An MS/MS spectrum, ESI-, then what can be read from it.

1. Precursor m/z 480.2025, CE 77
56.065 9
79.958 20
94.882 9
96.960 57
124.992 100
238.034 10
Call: Formula candidates: C19H34N3O9S- (81% of fragment height). tR 2.2 min.

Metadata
Organism or sample type: Escherichia coli
Acquired on: Thermo Orbitrap Exploris 240
Preparation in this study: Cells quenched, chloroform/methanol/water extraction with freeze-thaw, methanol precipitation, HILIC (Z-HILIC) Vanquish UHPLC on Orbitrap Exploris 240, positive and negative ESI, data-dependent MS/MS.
Material: bacterial cell pellet
Time: 2 h
Strain: clinical isolate
Dose: 4x MIC
Dataset: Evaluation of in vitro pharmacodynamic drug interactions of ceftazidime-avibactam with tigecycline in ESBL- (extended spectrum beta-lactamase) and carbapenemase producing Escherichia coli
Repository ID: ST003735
